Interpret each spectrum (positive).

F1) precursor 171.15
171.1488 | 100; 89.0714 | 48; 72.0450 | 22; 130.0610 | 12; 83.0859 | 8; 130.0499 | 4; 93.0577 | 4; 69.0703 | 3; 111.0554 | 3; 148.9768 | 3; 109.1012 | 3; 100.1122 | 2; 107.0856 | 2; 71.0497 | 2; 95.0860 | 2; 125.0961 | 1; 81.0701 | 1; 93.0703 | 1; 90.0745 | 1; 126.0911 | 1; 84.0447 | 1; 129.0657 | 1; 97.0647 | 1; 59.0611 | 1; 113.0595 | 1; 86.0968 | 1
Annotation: Small ions: 109.1012 C8H13+, 100.1122 C6H14N+, 89.0714 C3H9N2O+, 83.0859 C6H11+, 72.0450 C3H6NO+, 69.0703 C5H9+. No confident formula. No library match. It comes off at 14.9 min.

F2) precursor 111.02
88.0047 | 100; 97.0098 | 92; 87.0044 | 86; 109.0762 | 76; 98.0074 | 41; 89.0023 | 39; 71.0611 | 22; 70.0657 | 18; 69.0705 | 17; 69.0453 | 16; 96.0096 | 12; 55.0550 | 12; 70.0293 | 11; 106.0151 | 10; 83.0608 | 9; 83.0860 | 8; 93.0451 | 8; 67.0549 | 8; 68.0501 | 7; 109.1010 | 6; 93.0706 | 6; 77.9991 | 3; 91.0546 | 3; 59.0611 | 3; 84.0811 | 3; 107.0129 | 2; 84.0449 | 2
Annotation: No confident formula. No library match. It comes off at 14.9 min.

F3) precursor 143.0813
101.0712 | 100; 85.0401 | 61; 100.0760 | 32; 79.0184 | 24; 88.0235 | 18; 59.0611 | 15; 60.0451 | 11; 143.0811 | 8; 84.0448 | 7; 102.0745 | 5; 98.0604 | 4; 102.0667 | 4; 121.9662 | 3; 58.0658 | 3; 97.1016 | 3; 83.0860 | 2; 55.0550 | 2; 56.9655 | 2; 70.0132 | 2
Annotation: Small ions: 101.0712 C4H9N2O+, 100.0760 C5H10NO+, 85.0401 C3H5N2O+, 84.0448 C4H6NO+, 60.0451 C2H6NO+, 59.0611 C2H7N2+. No confident formula. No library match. It comes off at 14.9 min.

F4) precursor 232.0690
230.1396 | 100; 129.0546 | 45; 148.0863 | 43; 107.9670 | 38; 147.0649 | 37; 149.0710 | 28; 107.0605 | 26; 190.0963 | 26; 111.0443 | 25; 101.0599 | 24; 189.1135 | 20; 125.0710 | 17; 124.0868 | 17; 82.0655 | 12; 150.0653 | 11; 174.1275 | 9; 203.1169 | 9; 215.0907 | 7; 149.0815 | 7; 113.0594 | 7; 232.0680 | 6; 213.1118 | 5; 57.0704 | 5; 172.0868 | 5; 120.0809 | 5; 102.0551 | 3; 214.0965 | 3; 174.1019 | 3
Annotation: Small ions: 149.0710 C8H9N2O+, 129.0546 C6H9O3+, 125.0710 C6H9N2O+, 124.0868 C6H10N3+, 111.0443 C6H7O2+, 107.0605 C6H7N2+, 101.0599 C5H9O2+, 82.0655 C5H8N+, 57.0704 C4H9+. No confident formula. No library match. It comes off at 14.9 min.

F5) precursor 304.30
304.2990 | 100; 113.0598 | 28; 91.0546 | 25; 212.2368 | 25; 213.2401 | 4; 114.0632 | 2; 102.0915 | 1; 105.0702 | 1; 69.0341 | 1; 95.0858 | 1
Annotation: Small ions: 91.0546 C7H7+. Possible markers: 91.0546 (benzyl or tropylium). No confident formula. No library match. It comes off at 14.9 min.

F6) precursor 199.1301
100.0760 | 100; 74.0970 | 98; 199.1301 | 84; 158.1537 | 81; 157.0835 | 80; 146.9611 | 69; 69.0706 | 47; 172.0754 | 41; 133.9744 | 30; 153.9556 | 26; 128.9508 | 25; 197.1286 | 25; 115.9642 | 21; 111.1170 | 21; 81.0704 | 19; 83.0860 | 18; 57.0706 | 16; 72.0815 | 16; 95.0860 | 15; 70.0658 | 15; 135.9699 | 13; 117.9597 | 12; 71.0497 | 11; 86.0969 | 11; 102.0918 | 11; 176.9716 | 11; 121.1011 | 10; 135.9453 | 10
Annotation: No confident formula. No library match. It comes off at 15.0 min.

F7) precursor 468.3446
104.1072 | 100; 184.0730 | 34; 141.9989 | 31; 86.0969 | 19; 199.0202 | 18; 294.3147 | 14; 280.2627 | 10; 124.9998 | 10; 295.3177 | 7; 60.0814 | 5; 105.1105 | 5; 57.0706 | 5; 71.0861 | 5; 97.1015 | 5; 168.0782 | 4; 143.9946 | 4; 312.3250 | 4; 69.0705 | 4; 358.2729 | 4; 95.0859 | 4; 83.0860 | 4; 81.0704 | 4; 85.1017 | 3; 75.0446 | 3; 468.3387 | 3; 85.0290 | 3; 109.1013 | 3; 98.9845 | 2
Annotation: Small ions: 104.1072 C5H14NO+, 86.0969 C5H12N+, 60.0814 C3H10N+. Possible markers: 104.1072 (choline). No confident formula. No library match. It comes off at 15.0 min.

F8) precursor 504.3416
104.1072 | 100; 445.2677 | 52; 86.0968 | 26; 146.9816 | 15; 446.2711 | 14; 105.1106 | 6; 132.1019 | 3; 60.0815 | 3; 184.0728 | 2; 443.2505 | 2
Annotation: Small ions: 104.1072 C5H14NO+, 86.0968 C5H12N+. Possible markers: 104.1072 (choline). No confident formula. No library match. It comes off at 15.0 min.

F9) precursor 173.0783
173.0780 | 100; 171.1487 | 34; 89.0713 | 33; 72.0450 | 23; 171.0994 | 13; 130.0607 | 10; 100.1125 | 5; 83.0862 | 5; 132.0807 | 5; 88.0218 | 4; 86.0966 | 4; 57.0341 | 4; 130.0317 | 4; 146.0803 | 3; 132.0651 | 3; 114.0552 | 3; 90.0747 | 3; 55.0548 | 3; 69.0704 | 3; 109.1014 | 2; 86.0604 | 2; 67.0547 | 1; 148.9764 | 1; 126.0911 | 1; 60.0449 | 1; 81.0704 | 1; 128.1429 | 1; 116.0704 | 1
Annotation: Small ions: 114.0552 C5H8NO2+. No confident formula. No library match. It comes off at 15.0 min.

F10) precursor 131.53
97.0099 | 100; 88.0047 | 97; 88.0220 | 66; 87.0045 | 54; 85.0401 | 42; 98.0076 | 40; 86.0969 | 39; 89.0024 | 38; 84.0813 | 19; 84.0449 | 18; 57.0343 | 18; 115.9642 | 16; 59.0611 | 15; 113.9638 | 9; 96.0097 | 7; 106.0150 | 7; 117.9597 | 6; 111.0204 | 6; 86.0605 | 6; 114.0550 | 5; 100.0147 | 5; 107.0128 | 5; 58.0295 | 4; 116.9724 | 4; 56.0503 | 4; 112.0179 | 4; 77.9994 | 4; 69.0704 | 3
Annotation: No confident formula. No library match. It comes off at 15.0 min.

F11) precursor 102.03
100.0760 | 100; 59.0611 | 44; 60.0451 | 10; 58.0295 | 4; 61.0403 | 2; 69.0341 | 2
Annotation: No confident formula. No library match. It comes off at 15.0 min.

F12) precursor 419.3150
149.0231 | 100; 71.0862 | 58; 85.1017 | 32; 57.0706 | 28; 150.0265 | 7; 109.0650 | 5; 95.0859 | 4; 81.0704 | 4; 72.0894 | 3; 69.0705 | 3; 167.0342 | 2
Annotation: Small ions: 109.0650 C7H9O+, 85.1017 C6H13+, 71.0862 C5H11+. No confident formula. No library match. It comes off at 15.0 min.

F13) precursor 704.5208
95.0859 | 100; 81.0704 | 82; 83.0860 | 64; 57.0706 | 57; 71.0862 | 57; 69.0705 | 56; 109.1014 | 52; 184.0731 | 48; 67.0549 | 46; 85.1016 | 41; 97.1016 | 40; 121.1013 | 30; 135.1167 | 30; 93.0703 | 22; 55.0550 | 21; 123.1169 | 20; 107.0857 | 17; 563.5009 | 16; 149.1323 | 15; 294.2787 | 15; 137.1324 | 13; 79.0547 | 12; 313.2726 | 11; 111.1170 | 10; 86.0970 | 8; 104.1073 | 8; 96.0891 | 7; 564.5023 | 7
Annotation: Small ions: 137.1324 C10H17+, 135.1167 C10H15+, 123.1169 C9H15+, 121.1013 C9H13+, 111.1170 C8H15+, 109.1014 C8H13+, 107.0857 C8H11+, 104.1073 C5H14NO+, 97.1016 C7H13+, 95.0859 C7H11+, 93.0703 C7H9+, 86.0970 C5H12N+, 85.1016 C6H13+, 83.0860 C6H11+, 81.0704 C6H9+, 79.0547 C6H7+, 71.0862 C5H11+, 69.0705 C5H9+, 67.0549 C5H7+. No confident formula. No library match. It comes off at 15.0 min.

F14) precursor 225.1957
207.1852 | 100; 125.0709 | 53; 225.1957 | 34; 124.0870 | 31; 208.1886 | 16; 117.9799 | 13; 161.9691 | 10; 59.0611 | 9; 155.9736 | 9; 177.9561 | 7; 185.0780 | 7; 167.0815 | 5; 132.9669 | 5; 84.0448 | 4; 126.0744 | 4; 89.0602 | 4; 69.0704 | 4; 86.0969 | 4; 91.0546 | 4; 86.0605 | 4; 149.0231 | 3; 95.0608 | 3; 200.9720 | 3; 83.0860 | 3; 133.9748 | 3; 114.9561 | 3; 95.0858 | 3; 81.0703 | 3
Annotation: Small ions: 125.0709 C6H9N2O+. No confident formula. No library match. It comes off at 15.0 min.

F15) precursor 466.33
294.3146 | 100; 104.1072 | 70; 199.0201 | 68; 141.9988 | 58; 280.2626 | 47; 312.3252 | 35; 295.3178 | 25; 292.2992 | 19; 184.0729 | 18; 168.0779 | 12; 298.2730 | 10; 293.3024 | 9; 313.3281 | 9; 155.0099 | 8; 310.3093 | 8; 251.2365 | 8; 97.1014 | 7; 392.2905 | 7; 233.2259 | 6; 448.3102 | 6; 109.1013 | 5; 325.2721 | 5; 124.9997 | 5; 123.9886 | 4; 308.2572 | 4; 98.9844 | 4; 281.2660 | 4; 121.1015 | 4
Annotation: Small ions: 104.1072 C5H14NO+, 97.1014 C7H13+. Possible markers: 104.1072 (choline). No confident formula. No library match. It comes off at 15.0 min.

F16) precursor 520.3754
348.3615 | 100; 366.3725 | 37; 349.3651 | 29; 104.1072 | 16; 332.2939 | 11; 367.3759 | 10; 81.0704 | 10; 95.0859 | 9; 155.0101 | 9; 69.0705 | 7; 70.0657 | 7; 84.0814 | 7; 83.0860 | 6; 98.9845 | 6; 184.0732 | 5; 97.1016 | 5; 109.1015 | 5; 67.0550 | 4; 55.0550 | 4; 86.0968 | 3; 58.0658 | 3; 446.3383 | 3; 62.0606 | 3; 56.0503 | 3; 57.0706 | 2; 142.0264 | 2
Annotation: Small ions: 104.1072 C5H14NO+, 97.1016 C7H13+, 95.0859 C7H11+, 84.0814 C5H10N+, 83.0860 C6H11+, 81.0704 C6H9+, 70.0657 C4H8N+, 69.0705 C5H9+. Possible markers: 104.1072 (choline). No confident formula. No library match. It comes off at 15.0 min.

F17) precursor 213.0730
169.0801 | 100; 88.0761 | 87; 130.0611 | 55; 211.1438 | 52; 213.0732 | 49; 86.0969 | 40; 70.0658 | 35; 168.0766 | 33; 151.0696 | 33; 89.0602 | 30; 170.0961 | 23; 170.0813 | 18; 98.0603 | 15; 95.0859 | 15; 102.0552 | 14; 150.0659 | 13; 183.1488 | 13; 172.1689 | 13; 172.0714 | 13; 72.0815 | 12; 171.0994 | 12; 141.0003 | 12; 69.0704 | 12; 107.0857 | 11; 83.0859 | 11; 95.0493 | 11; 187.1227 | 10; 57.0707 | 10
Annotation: Small ions: 89.0602 C4H9O2+, 83.0859 C6H11+, 69.0704 C5H9+. Possible markers: 89.0602 (polyethylene glycol unit). No confident formula. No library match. It comes off at 15.0 min.

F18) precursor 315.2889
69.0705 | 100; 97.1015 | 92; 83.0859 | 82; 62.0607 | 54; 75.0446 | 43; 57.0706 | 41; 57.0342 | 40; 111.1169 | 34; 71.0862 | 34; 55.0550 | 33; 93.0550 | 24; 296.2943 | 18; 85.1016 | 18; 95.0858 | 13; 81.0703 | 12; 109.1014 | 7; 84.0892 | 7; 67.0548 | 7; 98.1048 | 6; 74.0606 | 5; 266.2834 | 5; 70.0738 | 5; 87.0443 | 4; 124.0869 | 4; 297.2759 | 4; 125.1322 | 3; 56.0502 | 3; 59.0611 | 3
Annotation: Small ions: 111.1169 C8H15+, 109.1014 C8H13+, 97.1015 C7H13+, 95.0858 C7H11+, 93.0550 C3H9O3+, 85.1016 C6H13+, 83.0859 C6H11+, 81.0703 C6H9+, 75.0446 C3H7O2+, 74.0606 C3H8NO+, 71.0862 C5H11+, 69.0705 C5H9+, 67.0548 C5H7+, 62.0607 C2H8NO+. No confident formula. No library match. It comes off at 15.0 min.

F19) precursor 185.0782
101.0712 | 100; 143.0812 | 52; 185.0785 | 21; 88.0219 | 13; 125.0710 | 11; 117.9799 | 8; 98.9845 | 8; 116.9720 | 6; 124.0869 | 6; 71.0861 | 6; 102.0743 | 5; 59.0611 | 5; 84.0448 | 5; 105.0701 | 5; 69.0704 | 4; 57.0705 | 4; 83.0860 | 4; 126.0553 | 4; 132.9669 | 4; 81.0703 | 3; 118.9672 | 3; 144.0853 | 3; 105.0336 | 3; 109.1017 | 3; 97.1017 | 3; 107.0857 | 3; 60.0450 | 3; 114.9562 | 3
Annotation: Small ions: 125.0710 C6H9N2O+, 124.0869 C6H10N3+, 71.0861 C5H11+. No confident formula. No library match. It comes off at 15.0 min.

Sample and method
Organism: Nostoc punctiforme
Acquired on: Q Exactive
Preparation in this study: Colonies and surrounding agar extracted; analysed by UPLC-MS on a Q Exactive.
Sample: strain: ATCC 29133 (PCC 73102); extract: colony and surrounding agar; genotype: wild type; medium: BG11 agar (with nitrogen)
Data set: Nostoc punctiforme ATCC 29133
